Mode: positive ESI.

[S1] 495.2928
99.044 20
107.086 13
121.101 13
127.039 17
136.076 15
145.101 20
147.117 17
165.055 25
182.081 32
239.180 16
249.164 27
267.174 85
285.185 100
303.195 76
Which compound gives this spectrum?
C27H43O8+; most likely C27H42O8 as [M+H]+. No structure assigned. This scan alone may not settle the call. Observed at 264 s.
Peaks:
303.195 C19H27O3+ loss of C8H16O5
285.185 C19H25O2+
267.174 C19H23O+
249.164 C19H21+
239.180 C18H23+
165.055 C9H9O3+
147.117 C11H15+
145.101 C11H13+
127.039 C6H7O3+
121.101 C9H13+
107.086 C8H11+
99.044 C5H7O2+

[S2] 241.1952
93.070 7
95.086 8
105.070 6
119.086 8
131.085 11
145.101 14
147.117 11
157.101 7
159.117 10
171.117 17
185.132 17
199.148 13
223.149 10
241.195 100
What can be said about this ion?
C18H25+; most likely C18H28O2 as [M+H-2H2O]+. No structure assigned. Observed at 275 s.
Peaks:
241.195 precursor
199.148 C15H19+ loss of C3H6
185.132 C14H17+ loss of C4H8
171.117 C13H15+ loss of C5H10
159.117 C12H15+ loss of C6H10
157.101 C12H13+ loss of C6H12
147.117 C11H15+ loss of C7H10
145.101 C11H13+ loss of C7H12
131.085 C10H11+ loss of C8H14
119.086 C9H11+ loss of C9H14
105.070 C8H9+ loss of C10H16
95.086 C7H11+ loss of C11H14
93.070 C7H9+ loss of C11H16
Candidates, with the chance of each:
19 norandrosterone, CC12CCC3C4CCC(O)CC4CCC3C1CCC2=O as [M+H-2H2O]+, p=26%
CC1=C2CCC3C4=C(CCC3C2CC1)CC(O)CC4 as [M+H-H2O]+, p=8%
CC12CCC3C4=C(CCCC4)CCC3C1CCC2=O as [M+H-H2O]+, p=3%
other, p=63%

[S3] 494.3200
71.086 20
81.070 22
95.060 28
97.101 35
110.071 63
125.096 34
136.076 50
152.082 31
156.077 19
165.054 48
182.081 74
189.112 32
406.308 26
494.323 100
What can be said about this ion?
Best ion formula, uncertain: C26H44N3O6+. Observed at 262 s.
Peaks:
494.323 precursor
406.308 C23H40N3O3+ loss of C3H4O3
189.112 C9H17O4+
182.081 C9H12NO3+
165.054 C9H9O3+
156.077 C6H10N3O2+
152.082 C7H10N3O+
136.076 C8H10NO+
125.096 C8H13O+
110.071 C5H8N3+
97.101 C7H13+
95.060 C5H7N2+
81.070 C6H9+
71.086 C5H11+
Candidates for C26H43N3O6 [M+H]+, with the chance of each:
CC(=O)N(C(=O)CCCCCCCCCCCCCCCCC(=O)O)C(Cc1cnc[nH]1)C(=O)O (in silico), p=12%
other, p=88%

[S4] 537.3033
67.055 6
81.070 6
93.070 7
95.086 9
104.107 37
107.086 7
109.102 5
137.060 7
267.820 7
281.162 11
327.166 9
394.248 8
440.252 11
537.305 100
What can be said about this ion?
C28H42N4NaO5+; most likely C28H42N4O5 as [M+Na]+. No structure assigned. This ion alone may not settle the call. Observed at 279 s.
Peaks:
537.305 precursor
440.252 C23H35N3NaO4+ loss of C5H7NO
327.166 C14H23N4O5+
137.060 C8H9O2+
109.102 C8H13+
107.086 C8H11+
104.107 C5H14NO+
95.086 C7H11+
93.070 C7H9+
81.070 C6H9+
67.055 C5H7+

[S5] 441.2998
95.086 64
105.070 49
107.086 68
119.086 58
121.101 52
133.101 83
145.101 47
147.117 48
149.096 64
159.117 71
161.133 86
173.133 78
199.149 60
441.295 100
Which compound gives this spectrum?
Low-mass fragments fit 173.133 C13H17+, 161.133 C12H17+, 159.117 C12H15+, 149.096 C10H13O+, 147.117 C11H15+, 145.101 C11H13+, 133.101 C10H13+, 121.101 C9H13+, 119.086 C9H11+, 107.086 C8H11+, 105.070 C8H9+, 95.086 C7H11+. No confident formula. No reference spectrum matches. Observed at 273 s.

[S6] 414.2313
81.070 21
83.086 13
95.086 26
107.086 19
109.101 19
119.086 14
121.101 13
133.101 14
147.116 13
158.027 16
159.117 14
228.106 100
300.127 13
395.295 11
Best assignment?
Formula candidates: C21H36NO5S+ 0.75. Top candidate: [M+H]+ of C21H35NO5S. If C21H36NO5S+: fragments: 300.127 C14H22NO4S+, 228.106 C11H18NO2S+, 159.117 C12H15+, 158.027 C6H8NO2S+, 147.116 C11H15+, 133.101 C10H13+, 121.101 C9H13+, 119.086 C9H11+, 109.101 C8H13+, 107.086 C8H11+, 95.086 C7H11+, 83.086 C6H11+, 81.070 C6H9+. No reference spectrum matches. Observed at 277 s.

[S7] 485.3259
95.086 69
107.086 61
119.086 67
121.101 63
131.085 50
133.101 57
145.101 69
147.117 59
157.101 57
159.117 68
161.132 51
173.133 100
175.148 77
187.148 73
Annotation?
C30H45O5+; most likely C30H44O5 as [M+H]+. No structure assigned. Observed at 278 s.
Peaks:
187.148 C14H19+
175.148 C13H19+
173.133 C13H17+
161.132 C12H17+
159.117 C12H15+
157.101 C12H13+
147.117 C11H15+
145.101 C11H13+
133.101 C10H13+
131.085 C10H11+
121.101 C9H13+
119.086 C9H11+
107.086 C8H11+
95.086 C7H11+

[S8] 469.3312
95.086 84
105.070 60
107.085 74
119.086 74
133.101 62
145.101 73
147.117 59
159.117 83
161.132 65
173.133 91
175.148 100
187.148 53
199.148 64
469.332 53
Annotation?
Low-mass fragments fit 173.133 C13H17+, 161.132 C12H17+, 159.117 C12H15+, 147.117 C11H15+, 145.101 C11H13+, 133.101 C10H13+, 119.086 C9H11+, 107.085 C8H11+, 105.070 C8H9+, 95.086 C7H11+. No confident formula. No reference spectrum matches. Observed at 269 s.

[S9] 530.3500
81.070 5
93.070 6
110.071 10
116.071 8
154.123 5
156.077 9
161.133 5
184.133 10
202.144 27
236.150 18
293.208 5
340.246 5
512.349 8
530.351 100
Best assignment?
Low-mass fragments fit 156.077 C6H10N3O2+, 154.123 C9H16NO+, 116.071 C5H10NO2+, 110.071 C5H8N3+, 93.070 C7H9+, 81.070 C6H9+. Commonly read as 110.071 (histidine immonium), though other structures fit. No confident formula. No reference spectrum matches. Observed at 266 s.

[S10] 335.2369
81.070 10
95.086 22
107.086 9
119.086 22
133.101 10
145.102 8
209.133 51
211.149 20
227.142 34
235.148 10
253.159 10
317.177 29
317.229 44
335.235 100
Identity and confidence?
Low-mass fragments fit 145.102 C11H13+, 133.101 C10H13+, 119.086 C9H11+, 107.086 C8H11+, 95.086 C7H11+, 81.070 C6H9+. No confident formula. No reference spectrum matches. Observed at 278 s.

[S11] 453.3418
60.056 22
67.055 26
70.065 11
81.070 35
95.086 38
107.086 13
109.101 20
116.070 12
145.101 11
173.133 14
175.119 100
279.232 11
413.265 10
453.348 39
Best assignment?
Low-mass fragments fit 173.133 C13H17+, 145.101 C11H13+, 116.070 C5H10NO2+, 109.101 C8H13+, 107.086 C8H11+, 95.086 C7H11+, 81.070 C6H9+, 70.065 C4H8N+, 67.055 C5H7+. No confident formula. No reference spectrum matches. Observed at 266 s.

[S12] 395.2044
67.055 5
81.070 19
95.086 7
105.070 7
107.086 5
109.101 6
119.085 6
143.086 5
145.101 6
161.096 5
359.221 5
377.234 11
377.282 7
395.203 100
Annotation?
Low-mass fragments fit 145.101 C11H13+, 143.086 C11H11+, 119.085 C9H11+, 109.101 C8H13+, 107.086 C8H11+, 105.070 C8H9+, 95.086 C7H11+, 81.070 C6H9+, 67.055 C5H7+. No confident formula. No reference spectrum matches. Observed at 265 s.

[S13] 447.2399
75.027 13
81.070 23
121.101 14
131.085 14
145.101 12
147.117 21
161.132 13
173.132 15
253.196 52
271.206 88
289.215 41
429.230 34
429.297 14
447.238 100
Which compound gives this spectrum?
Precursor loses H2O to 429.230. Low-mass fragments fit 173.132 C13H17+, 161.132 C12H17+, 147.117 C11H15+, 145.101 C11H13+, 131.085 C10H11+, 121.101 C9H13+, 81.070 C6H9+. Formula candidates: C26H31N4O3+ 0.14; C21H36N4NaO3S+ 0.08. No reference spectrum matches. Observed at 276 s.

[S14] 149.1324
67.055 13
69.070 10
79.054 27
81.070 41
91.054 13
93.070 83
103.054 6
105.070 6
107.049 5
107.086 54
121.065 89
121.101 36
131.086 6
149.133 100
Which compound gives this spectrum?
The ion is C11H17+. Observed at 266 s.
Peaks:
149.133 precursor
121.101 C9H13+ loss of C2H4
107.086 C8H11+ loss of C3H6
105.070 C8H9+ loss of C3H8
93.070 C7H9+ loss of C4H8
91.054 C7H7+ loss of C4H10
81.070 C6H9+ loss of C5H8
79.054 C6H7+ loss of C5H10
69.070 C5H9+ loss of C6H8
67.055 C5H7+ loss of C6H10

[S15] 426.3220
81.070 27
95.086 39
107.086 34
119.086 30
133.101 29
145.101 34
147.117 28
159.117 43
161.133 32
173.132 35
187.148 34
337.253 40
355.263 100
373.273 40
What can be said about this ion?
Likely Muricholic acid, CC(CCC(=O)O)C1CCC2C3C(O)C(O)C4CC(O)CCC4(C)C3CCC12C (C24H40O5, [M+NH4]+). Likely class: Steroids and steroid derivatives. Observed at 273 s.
Peaks:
373.273 C24H37O3+ loss of 2 H2O + NH3
355.263 C24H35O2+ loss of H9NO3
337.253 C24H33O+ loss of H11NO4
187.148 C14H19+
173.132 C13H17+
161.133 C12H17+
159.117 C12H15+
147.117 C11H15+
145.101 C11H13+
133.101 C10H13+
119.086 C9H11+
107.086 C8H11+
95.086 C7H11+
81.070 C6H9+
Candidates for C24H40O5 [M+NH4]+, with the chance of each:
Muricholic acid, CC(CCC(=O)O)C1CCC2C3C(O)C(O)C4CC(O)CCC4(C)C3CCC12C, p=72%
CC(CCC(=O)O)C1CCC2C3C(O)CC4CC(O)CCC4(C)C3C(O)CC12C, p=5%
other, p=23%

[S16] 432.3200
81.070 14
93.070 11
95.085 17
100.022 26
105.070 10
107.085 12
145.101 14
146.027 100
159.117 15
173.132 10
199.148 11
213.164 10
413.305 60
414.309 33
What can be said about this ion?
Best ion formula, uncertain: C27H43O4+. The selected precursor is its M+1 isotope peak. Observed at 266 s.

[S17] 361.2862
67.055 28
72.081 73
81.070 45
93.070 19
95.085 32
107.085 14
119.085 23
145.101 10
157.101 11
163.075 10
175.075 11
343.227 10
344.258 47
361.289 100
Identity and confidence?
Formula candidates: C22H37N2O2+ 0.68. If C22H37N2O2+: fragment formulas: 344.258 C22H34NO2+, 175.075 C11H11O2+, 163.075 C10H11O2+, 157.101 C12H13+, 145.101 C11H13+, 119.085 C9H11+, 107.085 C8H11+, 95.085 C7H11+, 93.070 C7H9+, 81.070 C6H9+, 72.081 C4H10N+, 67.055 C5H7+. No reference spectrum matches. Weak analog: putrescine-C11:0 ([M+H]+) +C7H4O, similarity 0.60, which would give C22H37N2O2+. Observed at 277 s.

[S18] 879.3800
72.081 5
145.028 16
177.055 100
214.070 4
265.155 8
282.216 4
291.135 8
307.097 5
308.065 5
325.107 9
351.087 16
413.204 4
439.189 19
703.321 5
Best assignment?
C48H55N4O12+; most likely C48H54N4O12 as [M+H]+. No structure assigned. Observed at 269 s.
Peaks:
439.189 C27H25N3O3+•
413.204 C18H29N4O7+
325.107 C19H17O5+
291.135 C15H19N2O4+
265.155 C14H21N2O3+
177.055 C10H9O3+
145.028 C9H5O2+
72.081 C4H10N+

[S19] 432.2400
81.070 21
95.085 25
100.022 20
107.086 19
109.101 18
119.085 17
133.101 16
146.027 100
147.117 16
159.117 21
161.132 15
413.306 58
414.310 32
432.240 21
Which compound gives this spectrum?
Best ion formula, uncertain: C21H38NO6S+. This scan alone may not settle the call. Observed at 267 s.
Peaks:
432.240 precursor
161.132 C12H17+
159.117 C12H15+
147.117 C11H15+
146.027 C5H8NO2S+
133.101 C10H13+
119.085 C9H11+
109.101 C8H13+
107.086 C8H11+
100.022 C4H6NS+
95.085 C7H11+
81.070 C6H9+

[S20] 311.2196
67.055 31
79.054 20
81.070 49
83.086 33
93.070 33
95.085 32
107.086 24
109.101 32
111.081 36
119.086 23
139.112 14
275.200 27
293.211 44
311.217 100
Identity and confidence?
Low-mass fragments fit 111.081 C7H11O+, 109.101 C8H13+, 107.086 C8H11+, 95.085 C7H11+, 93.070 C7H9+, 83.086 C6H11+, 81.070 C6H9+, 79.054 C6H7+, 67.055 C5H7+. No confident formula. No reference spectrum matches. Observed at 274 s.

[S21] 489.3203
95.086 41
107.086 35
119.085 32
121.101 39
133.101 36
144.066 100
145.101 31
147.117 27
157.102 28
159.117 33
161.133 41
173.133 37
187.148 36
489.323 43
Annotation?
Low-mass fragments fit 173.133 C13H17+, 161.133 C12H17+, 159.117 C12H15+, 157.102 C12H13+, 147.117 C11H15+, 145.101 C11H13+, 144.066 C6H10NO3+, 133.101 C10H13+, 121.101 C9H13+, 119.085 C9H11+, 107.086 C8H11+, 95.086 C7H11+. No confident formula. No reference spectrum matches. Observed at 263 s.

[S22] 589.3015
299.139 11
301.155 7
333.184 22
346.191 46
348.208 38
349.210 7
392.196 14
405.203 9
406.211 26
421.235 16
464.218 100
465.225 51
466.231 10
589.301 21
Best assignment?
C33H41N4O6+; most likely C33H40N4O6 as [M+H]+. No structure assigned. Likely class: Tetrapyrroles and derivatives. Observed at 261 s.
Peaks:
589.301 precursor
465.225 C26H31N3O5+•
464.218 C26H30N3O5+ loss of C7H11NO
421.235 C22H33N2O6+ loss of C11H8N2
406.211 C24H28N3O3+ loss of C9H13NO3
405.203 C21H29N2O6+ loss of C12H12N2
392.196 C23H26N3O3+ loss of C10H15NO3
348.208 C22H26N3O+
346.191 C22H24N3O+
333.184 C21H23N3O+•
301.155 C17H21N2O3+
299.139 C17H19N2O3+
Candidates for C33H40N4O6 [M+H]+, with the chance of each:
CC=C1C(=CC2=NC(=Cc3[nH]c(CC4NC(=O)C(CC)=C4C)c(C)c3CCC(=O)O)C(CCC(=O)O)=C2C)NC(=O)C1C (in silico), p=10%
other, p=90%

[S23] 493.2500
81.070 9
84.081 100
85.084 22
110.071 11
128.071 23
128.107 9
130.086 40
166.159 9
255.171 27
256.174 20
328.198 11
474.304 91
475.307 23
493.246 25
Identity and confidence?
Low-mass fragments fit 166.159 C11H20N+, 130.086 C6H12NO2+, 128.107 C7H14NO+, 128.071 C6H10NO2+, 110.071 C5H8N3+, 84.081 C5H10N+, 81.070 C6H9+. Commonly read as 84.081 (lysine or pipecolate immonium), though other structures fit. No confident formula. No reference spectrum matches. Observed at 277 s.

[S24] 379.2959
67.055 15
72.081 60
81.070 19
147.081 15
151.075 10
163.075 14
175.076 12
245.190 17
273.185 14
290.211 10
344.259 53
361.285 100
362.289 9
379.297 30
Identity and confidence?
C22H39N2O3+; most likely C22H38N2O3 as [M+H]+. No structure assigned. Observed at 275 s.
Peaks:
379.297 precursor
361.285 C22H37N2O2+ loss of H2O
344.259 C22H34NO2+ loss of H2O + NH3
290.211 C18H28NO2+ loss of C4H11NO
245.190 C17H25O+ loss of C5H14N2O2
175.076 C11H11O2+
163.075 C10H11O2+
151.075 C9H11O2+
147.081 C10H11O+
81.070 C6H9+
72.081 C4H10N+
67.055 C5H7+

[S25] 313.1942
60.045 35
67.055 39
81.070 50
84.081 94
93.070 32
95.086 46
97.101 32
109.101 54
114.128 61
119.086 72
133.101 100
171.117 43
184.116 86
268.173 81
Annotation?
Precursor loses CH3NO to 268.173. Formula candidates: C16H29N2O2S+ 0.64. Top candidate: [M+H]+ of C16H28N2O2S. If C16H29N2O2S+: peaks explained: 268.173 C15H26NOS+, 184.116 C10H18NS+, 171.117 C13H15+, 133.101 C10H13+, 119.086 C9H11+, 114.128 C7H16N+, 109.101 C8H13+, 97.101 C7H13+, 95.086 C7H11+, 93.070 C7H9+, 84.081 C5H10N+, 81.070 C6H9+, 67.055 C5H7+, 60.045 C2H6NO+. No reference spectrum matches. Observed at 268 s.

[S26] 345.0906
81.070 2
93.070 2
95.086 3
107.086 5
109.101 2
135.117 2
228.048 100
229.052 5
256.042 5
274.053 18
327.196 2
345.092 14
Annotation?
C17H17N2O4S+; most likely C17H16N2O4S as [M+H]+. No structure assigned. This scan alone may not settle the call. Observed at 267 s.
Peaks:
345.092 precursor
274.053 C14H12NO3S+ loss of C3H5NO
256.042 C14H10NO2S+ loss of C3H7NO2
228.048 C13H10NOS+ loss of C4H7NO3
107.086 C8H11+

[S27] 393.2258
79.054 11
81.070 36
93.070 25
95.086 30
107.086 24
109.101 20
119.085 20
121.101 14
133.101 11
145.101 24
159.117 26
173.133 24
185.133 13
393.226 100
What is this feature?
Best ion formula, uncertain: C22H33O6+. This scan alone may not settle the call. Observed at 277 s.
Peaks:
393.226 precursor
185.133 C14H17+
173.133 C13H17+
159.117 C12H15+
145.101 C11H13+
133.101 C10H13+
121.101 C9H13+
119.085 C9H11+
109.101 C8H13+
107.086 C8H11+
95.086 C7H11+
93.070 C7H9+
81.070 C6H9+
79.054 C6H7+
Candidates, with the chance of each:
CC(=O)OC1CC2C(C)(C)CCCC2(C)C2CCC3C(=O)OC4OC(O)C12C43 as [M+H]+, p=12%
Forskolin, C=CC1(C)CC(=O)C2(O)C(C)(O1)C(OC(C)=O)C(O)C1C(C)(C)CCC(O)C12C as [M+H-H2O]+, p=6%
other, p=82%

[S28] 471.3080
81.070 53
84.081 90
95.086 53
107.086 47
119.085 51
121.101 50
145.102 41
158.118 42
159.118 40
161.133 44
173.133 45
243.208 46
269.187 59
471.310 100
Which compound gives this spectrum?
Low-mass fragments fit 173.133 C13H17+, 161.133 C12H17+, 158.118 C8H16NO2+, 145.102 C11H13+, 121.101 C9H13+, 119.085 C9H11+, 107.086 C8H11+, 95.086 C7H11+, 84.081 C5H10N+, 81.070 C6H9+. Commonly read as 84.081 (lysine or pipecolate immonium), though other structures fit. Formula candidates: C24H43N2O7+ 0.08. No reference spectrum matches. Observed at 262 s.

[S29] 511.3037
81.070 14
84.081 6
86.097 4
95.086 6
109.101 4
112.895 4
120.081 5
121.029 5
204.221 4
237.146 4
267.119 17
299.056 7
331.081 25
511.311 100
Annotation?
Low-mass fragments fit 120.081 C8H10N+, 109.101 C8H13+, 95.086 C7H11+, 86.097 C5H12N+, 84.081 C5H10N+, 81.070 C6H9+. Commonly read as 120.081 (phenylalanine immonium), 86.097 (leucine or isoleucine immonium), 84.081 (lysine or pipecolate immonium), though other structures fit. No confident formula. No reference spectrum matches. Observed at 264 s.

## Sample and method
Sample origin: Mus musculus
Acquired on: Q Exactive
Strain: C57BL/6N
Sleep: ad libitum
Method: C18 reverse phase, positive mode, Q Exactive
Extract: methanol-water (1:1)
Time: post stress
Latitude and longitude as deposited: 42.06 N, 87.67 W
Treatment: MV
Material: stool
Title: ONR Primary - Stool
